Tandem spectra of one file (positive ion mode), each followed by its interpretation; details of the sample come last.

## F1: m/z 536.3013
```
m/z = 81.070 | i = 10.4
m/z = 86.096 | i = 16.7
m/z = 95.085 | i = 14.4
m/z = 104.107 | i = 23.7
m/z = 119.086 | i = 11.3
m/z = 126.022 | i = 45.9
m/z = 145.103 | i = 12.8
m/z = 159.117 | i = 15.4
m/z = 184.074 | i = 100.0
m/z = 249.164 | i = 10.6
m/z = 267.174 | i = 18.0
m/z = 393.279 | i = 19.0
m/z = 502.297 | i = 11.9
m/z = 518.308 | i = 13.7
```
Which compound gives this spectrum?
By mass alone: 159.117 C12H15+, 119.086 C9H11+, 104.107 C5H14NO+, 95.085 C7H11+, 86.096 C5H12N+, 81.070 C6H9+. Ranked ion formulas (unconfirmed): C29H46NO6S+ (score 0.19, explains 87%). Retention time: 261 s.

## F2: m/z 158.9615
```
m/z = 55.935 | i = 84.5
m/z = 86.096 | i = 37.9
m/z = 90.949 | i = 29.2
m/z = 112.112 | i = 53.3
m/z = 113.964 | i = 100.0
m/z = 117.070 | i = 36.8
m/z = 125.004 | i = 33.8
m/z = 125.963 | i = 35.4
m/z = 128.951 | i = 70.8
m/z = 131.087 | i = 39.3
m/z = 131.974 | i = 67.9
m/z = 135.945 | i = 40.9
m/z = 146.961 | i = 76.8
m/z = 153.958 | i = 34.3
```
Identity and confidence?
Likely inorganic or metal-containing ion. Retention time: 263 s.

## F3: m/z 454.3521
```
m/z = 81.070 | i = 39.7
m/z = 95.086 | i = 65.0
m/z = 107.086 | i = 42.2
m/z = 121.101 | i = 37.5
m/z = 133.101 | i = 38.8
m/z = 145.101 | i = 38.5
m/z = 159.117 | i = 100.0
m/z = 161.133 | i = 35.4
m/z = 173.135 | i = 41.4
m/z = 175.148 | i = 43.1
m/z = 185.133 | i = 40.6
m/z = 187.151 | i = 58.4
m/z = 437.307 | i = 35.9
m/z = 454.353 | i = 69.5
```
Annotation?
Ion formula probably C26H48NO5+. Retention time: 264 s.
Peak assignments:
m/z 454.353 C26H48NO5+ (precursor)
m/z 185.133 C14H17+
m/z 175.148 C13H19+
m/z 161.133 C12H17+
m/z 159.117 C12H15+
m/z 145.101 C11H13+
m/z 133.101 C10H13+
m/z 121.101 C9H13+
m/z 107.086 C8H11+
m/z 95.086 C7H11+
m/z 81.070 C6H9+

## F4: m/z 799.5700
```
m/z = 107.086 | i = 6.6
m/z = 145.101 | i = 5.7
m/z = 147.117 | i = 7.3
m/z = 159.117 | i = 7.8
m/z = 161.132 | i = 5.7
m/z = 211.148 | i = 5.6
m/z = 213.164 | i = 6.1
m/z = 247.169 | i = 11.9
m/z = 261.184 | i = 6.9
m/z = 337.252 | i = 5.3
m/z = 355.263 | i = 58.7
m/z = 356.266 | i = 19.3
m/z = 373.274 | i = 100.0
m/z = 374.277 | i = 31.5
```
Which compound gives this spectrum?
Ion formula probably C48H79O9+. This ion alone may not settle the call. Retention time: 265 s.
Peak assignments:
m/z 373.274 C24H37O3+
m/z 355.263 C24H35O2+
m/z 337.252 C24H33O+
m/z 261.184 C17H25O2+
m/z 247.169 C16H23O2+
m/z 213.164 C16H21+
m/z 211.148 C16H19+
m/z 161.132 C12H17+
m/z 159.117 C12H15+
m/z 147.117 C11H15+
m/z 145.101 C11H13+
m/z 107.086 C8H11+

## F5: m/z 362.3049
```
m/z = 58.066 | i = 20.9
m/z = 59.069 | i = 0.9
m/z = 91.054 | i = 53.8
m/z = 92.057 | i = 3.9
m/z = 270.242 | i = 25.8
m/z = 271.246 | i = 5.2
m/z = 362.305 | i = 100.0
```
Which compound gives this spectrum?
[M]+ of C23H40NO2; probably C[N+](C)(CCCCCCCCCCCCCC(=O)O)Cc1ccccc1 or a near isomer. Likely class: Benzene and substituted derivatives. Retention time: 267 s.
Candidates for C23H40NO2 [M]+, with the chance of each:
C[N+](C)(CCCCCCCCCCCCCC(=O)O)Cc1ccccc1: 0.77
none of these: 0.23
Peak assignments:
m/z 362.305 C23H40NO2+ (precursor)
m/z 270.242 C16H32NO2+
m/z 91.054 C7H7+
m/z 58.066 C3H8N+

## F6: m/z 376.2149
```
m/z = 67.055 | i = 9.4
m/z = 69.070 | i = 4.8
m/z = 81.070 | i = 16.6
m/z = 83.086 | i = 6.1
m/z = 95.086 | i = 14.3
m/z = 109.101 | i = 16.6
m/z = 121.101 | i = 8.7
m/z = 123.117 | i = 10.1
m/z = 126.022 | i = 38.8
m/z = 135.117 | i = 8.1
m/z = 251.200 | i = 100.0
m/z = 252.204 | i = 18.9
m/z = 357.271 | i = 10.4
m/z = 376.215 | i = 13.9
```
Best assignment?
A weak lead: FA 16:2;O amide of taurine, C18H33NO5S, [M+H]+. Retention time: 268 s.
Peak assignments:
m/z 376.215 C18H34NO5S+ (precursor)
m/z 251.200 C16H27O2+
m/z 135.117 C10H15+
m/z 126.022 C2H8NO3S+
m/z 123.117 C9H15+
m/z 121.101 C9H13+
m/z 109.101 C8H13+
m/z 95.086 C7H11+
m/z 83.086 C6H11+
m/z 81.070 C6H9+
m/z 69.070 C5H9+
m/z 67.055 C5H7+

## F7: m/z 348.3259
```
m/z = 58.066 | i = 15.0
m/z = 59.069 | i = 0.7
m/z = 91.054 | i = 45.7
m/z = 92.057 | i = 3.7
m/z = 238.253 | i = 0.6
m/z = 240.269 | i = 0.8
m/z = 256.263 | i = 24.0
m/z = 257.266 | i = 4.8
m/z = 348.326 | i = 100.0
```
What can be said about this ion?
C23H42NO+; most likely C23H42NO as [M]+. No structure assigned. Likely class: Benzene and substituted derivatives. Retention time: 268 s.
Candidates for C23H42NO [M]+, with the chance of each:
CCCCCCCCCCCCC(O)C[N+](C)(C)Cc1ccccc1 (in silico): 0.16
none of these: 0.84
Peak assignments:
m/z 348.326 C23H42NO+ (precursor)
m/z 256.263 C16H34NO+
m/z 91.054 C7H7+
m/z 58.066 C3H8N+

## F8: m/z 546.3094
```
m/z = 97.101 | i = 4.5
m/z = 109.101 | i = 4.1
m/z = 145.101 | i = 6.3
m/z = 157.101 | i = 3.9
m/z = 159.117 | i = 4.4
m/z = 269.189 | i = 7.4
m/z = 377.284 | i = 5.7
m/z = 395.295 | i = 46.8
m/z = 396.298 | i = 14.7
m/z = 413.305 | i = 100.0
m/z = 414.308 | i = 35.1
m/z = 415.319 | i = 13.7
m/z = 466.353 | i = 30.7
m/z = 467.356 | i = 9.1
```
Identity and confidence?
Ion formula probably C27H48NO8S+. This scan alone may not settle the call. Retention time: 269 s.

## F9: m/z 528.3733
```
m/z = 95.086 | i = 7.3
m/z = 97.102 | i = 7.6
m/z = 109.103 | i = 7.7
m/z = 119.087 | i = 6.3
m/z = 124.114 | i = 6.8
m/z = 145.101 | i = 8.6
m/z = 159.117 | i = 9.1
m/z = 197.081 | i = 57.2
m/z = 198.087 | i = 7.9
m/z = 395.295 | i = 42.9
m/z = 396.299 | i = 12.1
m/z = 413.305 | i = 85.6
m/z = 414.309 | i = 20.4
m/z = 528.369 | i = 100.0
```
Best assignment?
By mass alone: 159.117 C12H15+, 145.101 C11H13+, 97.102 C7H13+, 95.086 C7H11+. Retention time: 269 s.

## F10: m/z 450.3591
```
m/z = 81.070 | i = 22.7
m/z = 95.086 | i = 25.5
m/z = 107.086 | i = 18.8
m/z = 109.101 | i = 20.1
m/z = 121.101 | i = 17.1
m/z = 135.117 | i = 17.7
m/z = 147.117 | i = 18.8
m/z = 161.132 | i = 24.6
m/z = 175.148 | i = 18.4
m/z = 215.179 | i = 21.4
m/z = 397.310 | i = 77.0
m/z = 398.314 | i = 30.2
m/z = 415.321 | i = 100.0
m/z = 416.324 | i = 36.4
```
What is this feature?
C27H48NO4+; most likely C27H44O4 as [M+NH4]+. No structure assigned. Likely class: Steroids and steroid derivatives. Retention time: 271 s.
Candidates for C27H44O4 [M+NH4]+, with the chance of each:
3beta,7alpha-Dihydroxy-5-cholestenoate, CC(CCCC(C)C1CCC2C3C(O)C=C4CC(O)CCC4(C)C3CCC12C)C(=O)O: 0.17
CC(CCCC(C)C1CCC2C3=CCC4CC(O)CCC4(C)C3CC(O)C21C)C(=O)O (in silico): 0.03
none of these: 0.80
Peak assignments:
m/z 415.321 C27H43O3+
m/z 397.310 C27H41O2+
m/z 215.179 C16H23+
m/z 175.148 C13H19+
m/z 161.132 C12H17+
m/z 147.117 C11H15+
m/z 135.117 C10H15+
m/z 121.101 C9H13+
m/z 109.101 C8H13+
m/z 107.086 C8H11+
m/z 95.086 C7H11+
m/z 81.070 C6H9+

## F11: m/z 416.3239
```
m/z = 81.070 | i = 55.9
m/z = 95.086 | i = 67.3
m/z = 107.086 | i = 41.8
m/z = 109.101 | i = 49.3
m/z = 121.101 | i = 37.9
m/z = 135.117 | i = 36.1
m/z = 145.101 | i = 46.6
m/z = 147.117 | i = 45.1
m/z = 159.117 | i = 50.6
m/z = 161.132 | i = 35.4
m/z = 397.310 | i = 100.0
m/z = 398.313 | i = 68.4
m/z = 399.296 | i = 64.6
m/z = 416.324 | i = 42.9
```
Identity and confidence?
C27H43O3+; most likely C27H42O3 as [M+H]+. No structure assigned. Likely class: Steroids and steroid derivatives. The selected precursor is its M+1 isotope peak. Retention time: 272 s.

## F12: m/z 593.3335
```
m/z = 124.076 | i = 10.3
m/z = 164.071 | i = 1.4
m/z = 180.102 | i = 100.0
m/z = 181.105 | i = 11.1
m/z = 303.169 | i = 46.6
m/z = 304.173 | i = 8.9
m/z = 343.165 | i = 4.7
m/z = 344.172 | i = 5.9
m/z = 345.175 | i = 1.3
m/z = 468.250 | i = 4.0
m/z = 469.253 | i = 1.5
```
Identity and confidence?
Tentatively Urobilinogen, CCC1=C(C)C(Cc2[nH]c(Cc3[nH]c(CC4NC(=O)C(C)=C4CC)c(C)c3CCC(=O)O)c(CCC(=O)O)c2C)NC1=O (C33H44N4O6, [M+H]+). Likely class: Tetrapyrroles and derivatives. Retention time: 272 s.
Candidates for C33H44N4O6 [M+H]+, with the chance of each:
Urobilinogen, CCC1=C(C)C(Cc2[nH]c(Cc3[nH]c(CC4NC(=O)C(C)=C4CC)c(C)c3CCC(=O)O)c(CCC(=O)O)c2C)NC1=O: 0.65
CCC1=C(C)C(Cc2[nH]c(Cc3[nH]c(CC4NC(=O)C(CC)=C4C)c(C)c3CCC(=O)O)c(CCC(=O)O)c2C)NC1=O: 0.06
none of these: 0.29
Peak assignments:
m/z 468.250 C26H34N3O5+
m/z 343.165 C19H23N2O4+
m/z 303.169 C17H23N2O3+
m/z 180.102 C10H14NO2+
m/z 124.076 C7H10NO+

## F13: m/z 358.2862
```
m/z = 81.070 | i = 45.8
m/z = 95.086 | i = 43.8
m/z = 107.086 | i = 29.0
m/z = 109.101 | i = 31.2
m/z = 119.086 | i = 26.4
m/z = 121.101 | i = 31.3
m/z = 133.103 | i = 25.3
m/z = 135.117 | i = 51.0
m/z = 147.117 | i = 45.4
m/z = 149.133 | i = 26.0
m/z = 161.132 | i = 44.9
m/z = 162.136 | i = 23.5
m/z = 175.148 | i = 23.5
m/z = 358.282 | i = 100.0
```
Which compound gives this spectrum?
By mass alone: 161.132 C12H17+, 149.133 C11H17+, 147.117 C11H15+, 135.117 C10H15+, 121.101 C9H13+, 119.086 C9H11+, 109.101 C8H13+, 107.086 C8H11+, 95.086 C7H11+, 81.070 C6H9+. Ranked ion formulas (unconfirmed): C20H41NO2P+ (score 0.17, explains 87%); C22H36N3O+ (score 0.09, explains 87%). Retention time: 272 s.

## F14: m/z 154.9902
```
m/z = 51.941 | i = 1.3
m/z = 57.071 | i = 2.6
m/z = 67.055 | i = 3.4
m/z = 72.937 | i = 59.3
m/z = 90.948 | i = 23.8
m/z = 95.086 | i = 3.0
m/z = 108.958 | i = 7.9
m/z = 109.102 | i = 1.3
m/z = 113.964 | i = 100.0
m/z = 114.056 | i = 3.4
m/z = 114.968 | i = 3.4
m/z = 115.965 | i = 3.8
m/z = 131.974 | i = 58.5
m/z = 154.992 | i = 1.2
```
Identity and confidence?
Likely inorganic or metal-containing ion. Retention time: 272 s.

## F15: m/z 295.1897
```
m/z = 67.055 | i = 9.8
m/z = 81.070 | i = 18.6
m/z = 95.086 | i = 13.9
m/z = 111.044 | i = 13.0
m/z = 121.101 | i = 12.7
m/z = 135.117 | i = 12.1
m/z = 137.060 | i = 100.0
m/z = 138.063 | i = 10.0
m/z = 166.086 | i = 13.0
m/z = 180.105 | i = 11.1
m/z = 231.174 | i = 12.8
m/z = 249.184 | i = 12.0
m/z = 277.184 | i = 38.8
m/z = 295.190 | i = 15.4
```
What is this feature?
C17H27O4+; most likely C17H26O4 as [M+H]+. No structure assigned. Retention time: 272 s.
Peak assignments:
m/z 295.190 C17H27O4+ (precursor)
m/z 249.184 C16H25O2+
m/z 231.174 C16H23O+
m/z 137.060 C8H9O2+
m/z 135.117 C10H15+
m/z 121.101 C9H13+
m/z 111.044 C6H7O2+
m/z 95.086 C7H11+
m/z 81.070 C6H9+
m/z 67.055 C5H7+

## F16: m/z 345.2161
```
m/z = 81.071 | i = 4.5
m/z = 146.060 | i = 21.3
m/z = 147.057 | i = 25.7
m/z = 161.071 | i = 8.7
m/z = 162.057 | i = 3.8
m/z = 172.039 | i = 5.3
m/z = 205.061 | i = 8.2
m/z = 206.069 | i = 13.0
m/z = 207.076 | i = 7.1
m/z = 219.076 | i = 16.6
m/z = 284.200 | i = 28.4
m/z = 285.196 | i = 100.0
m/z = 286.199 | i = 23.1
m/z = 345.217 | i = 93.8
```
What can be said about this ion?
C20H29N2O3+; most likely C20H28N2O3 as [M+H]+. No structure assigned. Retention time: 273 s.
Peak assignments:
m/z 345.217 C20H29N2O3+ (precursor)
m/z 285.196 C18H25N2O+
m/z 284.200 C19H26NO+
m/z 219.076 C11H11N2O3+
m/z 207.076 C10H11N2O3+
m/z 206.069 C10H10N2O3+•
m/z 205.061 C10H9N2O3+
m/z 172.039 C10H6NO2+
m/z 161.071 C9H9N2O+
m/z 146.060 C9H8NO+
m/z 81.071 C6H9+

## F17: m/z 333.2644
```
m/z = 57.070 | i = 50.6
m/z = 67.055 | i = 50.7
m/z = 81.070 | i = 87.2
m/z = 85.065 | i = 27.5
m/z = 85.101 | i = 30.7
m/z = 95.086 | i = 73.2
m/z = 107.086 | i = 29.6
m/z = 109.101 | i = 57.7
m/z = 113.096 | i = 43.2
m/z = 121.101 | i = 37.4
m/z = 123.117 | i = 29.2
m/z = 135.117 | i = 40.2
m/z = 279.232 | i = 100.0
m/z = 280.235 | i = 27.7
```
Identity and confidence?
C18H37O5+; most likely C18H36O5 as [M+H]+. No structure assigned. Likely class: Fatty Acyls. Retention time: 273 s.
Candidates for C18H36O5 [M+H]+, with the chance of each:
9,11,12-trihydroxyoctadecanoic acid, CCCCCCC(O)C(O)CC(O)CCCCCCCC(=O)O: 0.09
10,11,12-trihydroxyoctadecanoic acid, CCCCCCC(O)C(O)C(O)CCCCCCCCC(=O)O: 0.06
9,10,12-trihydroxyoctadecanoic acid, CCCCCCC(O)CC(O)C(O)CCCCCCCC(=O)O: 0.05
none of these: 0.80
Peak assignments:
m/z 279.232 C18H31O2+
m/z 135.117 C10H15+
m/z 123.117 C9H15+
m/z 121.101 C9H13+
m/z 113.096 C7H13O+
m/z 109.101 C8H13+
m/z 107.086 C8H11+
m/z 95.086 C7H11+
m/z 85.101 C6H13+
m/z 85.065 C5H9O+
m/z 81.070 C6H9+
m/z 67.055 C5H7+
m/z 57.070 C4H9+

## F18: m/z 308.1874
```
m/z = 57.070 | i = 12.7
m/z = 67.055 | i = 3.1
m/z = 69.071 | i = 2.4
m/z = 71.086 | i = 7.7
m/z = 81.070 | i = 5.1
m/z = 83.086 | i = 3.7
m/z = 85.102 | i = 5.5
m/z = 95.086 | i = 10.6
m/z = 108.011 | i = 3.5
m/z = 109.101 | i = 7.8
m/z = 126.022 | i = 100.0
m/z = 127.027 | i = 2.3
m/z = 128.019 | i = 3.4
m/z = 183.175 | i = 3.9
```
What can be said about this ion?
C14H30NO4S+; most likely C14H29NO4S as [M+H]+. No structure assigned. Likely class: Fatty Acyls. Retention time: 274 s.
Candidates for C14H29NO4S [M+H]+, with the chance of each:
Tau-C12:0, CCCCCCCCCCCC(=O)NCCS(=O)(=O)O: 0.20
none of these: 0.80
Peak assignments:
m/z 126.022 C2H8NO3S+
m/z 109.101 C8H13+
m/z 95.086 C7H11+
m/z 85.102 C6H13+
m/z 81.070 C6H9+
m/z 71.086 C5H11+
m/z 57.070 C4H9+

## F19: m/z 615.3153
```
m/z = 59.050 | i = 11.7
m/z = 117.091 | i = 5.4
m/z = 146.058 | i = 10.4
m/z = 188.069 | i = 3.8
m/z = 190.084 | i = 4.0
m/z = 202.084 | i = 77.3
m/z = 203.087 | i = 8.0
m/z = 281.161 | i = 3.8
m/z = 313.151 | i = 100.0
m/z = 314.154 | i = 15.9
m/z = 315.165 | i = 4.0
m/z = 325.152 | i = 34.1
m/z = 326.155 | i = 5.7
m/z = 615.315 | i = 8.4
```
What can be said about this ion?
[M+Na]+ of C33H44N4O6, probably Urobilinogen, CCC1=C(C)C(Cc2[nH]c(Cc3[nH]c(CC4NC(=O)C(C)=C4CC)c(C)c3CCC(=O)O)c(CCC(=O)O)c2C)NC1=O. Likely class: Tetrapyrroles and derivatives. Retention time: 274 s.
Candidates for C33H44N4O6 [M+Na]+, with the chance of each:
Urobilinogen, CCC1=C(C)C(Cc2[nH]c(Cc3[nH]c(CC4NC(=O)C(C)=C4CC)c(C)c3CCC(=O)O)c(CCC(=O)O)c2C)NC1=O: 0.73
CCC1=C(C)C(Cc2[nH]c(Cc3[nH]c(CC4NC(=O)C(CC)=C4C)c(C)c3CCC(=O)O)c(CCC(=O)O)c2C)NC1=O: 0.08
none of these: 0.19
Peak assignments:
m/z 615.315 C33H44N4NaO6+ (precursor)
m/z 202.084 C10H13NNaO2+
m/z 146.058 C7H9NNaO+
m/z 117.091 C6H13O2+
m/z 59.050 C3H7O+

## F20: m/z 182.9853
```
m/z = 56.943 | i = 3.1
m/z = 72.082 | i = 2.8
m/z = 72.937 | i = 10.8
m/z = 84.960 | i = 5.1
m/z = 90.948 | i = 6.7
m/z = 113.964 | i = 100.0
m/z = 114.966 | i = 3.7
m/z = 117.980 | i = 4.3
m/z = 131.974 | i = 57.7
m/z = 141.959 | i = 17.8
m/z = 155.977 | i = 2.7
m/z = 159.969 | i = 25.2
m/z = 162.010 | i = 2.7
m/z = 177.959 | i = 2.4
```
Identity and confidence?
Likely inorganic or metal-containing ion. Retention time: 275 s.

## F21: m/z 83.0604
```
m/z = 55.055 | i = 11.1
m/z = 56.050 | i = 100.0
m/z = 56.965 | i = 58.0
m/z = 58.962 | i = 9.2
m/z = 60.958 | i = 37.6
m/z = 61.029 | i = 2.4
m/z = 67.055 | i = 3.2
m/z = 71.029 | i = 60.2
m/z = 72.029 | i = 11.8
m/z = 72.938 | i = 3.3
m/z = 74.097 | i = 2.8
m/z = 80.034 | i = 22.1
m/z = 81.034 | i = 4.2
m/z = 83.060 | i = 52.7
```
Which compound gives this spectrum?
The ion is C4H7N2+. This scan alone may not settle the call. Much of the strong signal is not assigned to this ion. Retention time: 275 s.

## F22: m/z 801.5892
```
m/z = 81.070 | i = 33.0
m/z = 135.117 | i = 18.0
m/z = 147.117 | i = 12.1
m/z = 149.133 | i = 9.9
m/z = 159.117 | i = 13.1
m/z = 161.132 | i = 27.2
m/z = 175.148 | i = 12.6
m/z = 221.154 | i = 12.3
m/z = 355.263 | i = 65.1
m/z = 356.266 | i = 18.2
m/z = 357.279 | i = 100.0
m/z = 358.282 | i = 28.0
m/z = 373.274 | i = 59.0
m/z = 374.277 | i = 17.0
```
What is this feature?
By mass alone: 161.132 C12H17+, 159.117 C12H15+, 149.133 C11H17+, 147.117 C11H15+, 135.117 C10H15+, 81.070 C6H9+. Retention time: 275 s.

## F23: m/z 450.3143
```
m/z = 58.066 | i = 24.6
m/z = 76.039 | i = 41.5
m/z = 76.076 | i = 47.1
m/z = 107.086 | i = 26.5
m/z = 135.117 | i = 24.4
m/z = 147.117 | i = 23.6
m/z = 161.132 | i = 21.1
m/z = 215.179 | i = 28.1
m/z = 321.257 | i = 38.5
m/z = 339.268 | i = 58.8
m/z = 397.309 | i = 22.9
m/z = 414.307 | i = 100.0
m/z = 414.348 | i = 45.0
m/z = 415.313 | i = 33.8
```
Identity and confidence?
By mass alone: 161.132 C12H17+, 147.117 C11H15+, 135.117 C10H15+, 107.086 C8H11+, 76.076 C3H10NO+, 76.039 C2H6NO2+, 58.066 C3H8N+. Retention time: 277 s.

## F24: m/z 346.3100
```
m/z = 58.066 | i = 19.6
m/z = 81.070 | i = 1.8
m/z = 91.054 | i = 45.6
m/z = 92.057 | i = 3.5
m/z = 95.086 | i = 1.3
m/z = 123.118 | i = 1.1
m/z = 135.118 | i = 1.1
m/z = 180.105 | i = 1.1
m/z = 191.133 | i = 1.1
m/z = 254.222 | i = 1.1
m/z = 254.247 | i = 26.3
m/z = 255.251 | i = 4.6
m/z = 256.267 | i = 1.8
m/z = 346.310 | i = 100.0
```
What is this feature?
Tentatively CC(=O)CCCCCCCCCCCC[N+](C)(C)Cc1ccccc1 or a related isomer (C23H40NO, [M]+). Likely class: Benzene and substituted derivatives. Retention time: 277 s.
Candidates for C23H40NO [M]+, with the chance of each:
CC(=O)CCCCCCCCCCCC[N+](C)(C)Cc1ccccc1: 0.70
none of these: 0.30
Peak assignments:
m/z 346.310 C23H40NO+ (precursor)
m/z 254.247 C16H32NO+
m/z 91.054 C7H7+
m/z 58.066 C3H8N+

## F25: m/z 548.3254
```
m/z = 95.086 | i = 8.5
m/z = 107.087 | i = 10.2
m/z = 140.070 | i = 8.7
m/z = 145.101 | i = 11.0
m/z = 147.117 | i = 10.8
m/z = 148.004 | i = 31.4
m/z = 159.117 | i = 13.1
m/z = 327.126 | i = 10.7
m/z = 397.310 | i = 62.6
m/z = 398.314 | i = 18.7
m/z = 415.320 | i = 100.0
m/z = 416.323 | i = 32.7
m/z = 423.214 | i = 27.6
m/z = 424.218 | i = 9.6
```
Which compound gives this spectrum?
The ion is C27H50NO8S+. This scan alone may not settle the call. Retention time: 280 s.

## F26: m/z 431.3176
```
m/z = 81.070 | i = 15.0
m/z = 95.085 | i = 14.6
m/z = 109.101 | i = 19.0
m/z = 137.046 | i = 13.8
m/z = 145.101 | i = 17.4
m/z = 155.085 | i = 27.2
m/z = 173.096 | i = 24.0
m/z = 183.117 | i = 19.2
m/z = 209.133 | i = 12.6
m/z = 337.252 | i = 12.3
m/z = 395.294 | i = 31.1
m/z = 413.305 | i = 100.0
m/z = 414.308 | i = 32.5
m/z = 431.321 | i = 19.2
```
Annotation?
The ion is C27H43O4+. This scan alone may not settle the call. Retention time: 280 s.
Peak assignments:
m/z 413.305 C27H41O3+
m/z 395.294 C27H39O2+
m/z 337.252 C24H33O+
m/z 209.133 C16H17+
m/z 183.117 C14H15+
m/z 173.096 C12H13O+
m/z 155.085 C12H11+
m/z 145.101 C11H13+
m/z 109.101 C8H13+
m/z 95.085 C7H11+
m/z 81.070 C6H9+

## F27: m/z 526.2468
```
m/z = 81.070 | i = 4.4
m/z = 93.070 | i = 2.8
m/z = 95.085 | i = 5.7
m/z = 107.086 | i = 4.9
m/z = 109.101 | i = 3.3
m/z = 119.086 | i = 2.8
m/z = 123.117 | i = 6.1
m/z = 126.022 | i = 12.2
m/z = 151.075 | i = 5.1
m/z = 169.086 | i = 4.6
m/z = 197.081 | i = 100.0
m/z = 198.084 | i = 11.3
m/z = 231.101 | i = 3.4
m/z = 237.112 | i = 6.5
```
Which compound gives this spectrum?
By mass alone: 123.117 C9H15+, 95.085 C7H11+. Retention time: 281 s.

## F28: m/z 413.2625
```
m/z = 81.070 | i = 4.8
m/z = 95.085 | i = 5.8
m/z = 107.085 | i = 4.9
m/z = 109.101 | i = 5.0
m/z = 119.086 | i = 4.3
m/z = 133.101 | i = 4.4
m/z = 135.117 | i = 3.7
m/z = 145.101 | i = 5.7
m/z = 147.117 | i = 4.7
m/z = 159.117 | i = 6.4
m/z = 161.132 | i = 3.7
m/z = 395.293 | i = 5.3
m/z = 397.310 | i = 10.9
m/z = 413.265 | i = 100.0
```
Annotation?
The ion is C24H38NaO4+. Likely class: Steroids and steroid derivatives. Retention time: 281 s.
Peak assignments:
m/z 413.265 C24H38NaO4+ (precursor)
m/z 161.132 C12H17+
m/z 159.117 C12H15+
m/z 147.117 C11H15+
m/z 145.101 C11H13+
m/z 135.117 C10H15+
m/z 133.101 C10H13+
m/z 119.086 C9H11+
m/z 109.101 C8H13+
m/z 107.085 C8H11+
m/z 95.085 C7H11+
m/z 81.070 C6H9+

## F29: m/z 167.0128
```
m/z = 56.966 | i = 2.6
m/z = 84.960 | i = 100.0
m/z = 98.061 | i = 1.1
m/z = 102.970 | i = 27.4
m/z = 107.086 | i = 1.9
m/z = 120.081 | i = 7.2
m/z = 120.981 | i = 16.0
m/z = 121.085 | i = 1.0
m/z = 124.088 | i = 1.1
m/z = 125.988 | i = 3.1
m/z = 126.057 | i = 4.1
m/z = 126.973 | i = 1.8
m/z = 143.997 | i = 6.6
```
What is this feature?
Likely inorganic or metal-containing ion. Retention time: 282 s.

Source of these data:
Organism or sample type: Mus musculus
Acquired on: Q-Exactive
Preparation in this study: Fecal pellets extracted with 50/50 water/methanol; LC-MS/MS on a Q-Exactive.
Material: feces
Extract: 50/50 water/methanol
Time: collection 8
Setting: On counter
Dose: 4 weeks
Genotype: LDLR knockout
Treatment: room air control
Medium: high-fat diet
Latitude and longitude as deposited: 32.84 N, 117.26 W
Cage: 11
Title: Mouse Fecal Metabolites
Tags: Mouse, Fecal, Feces
MassIVE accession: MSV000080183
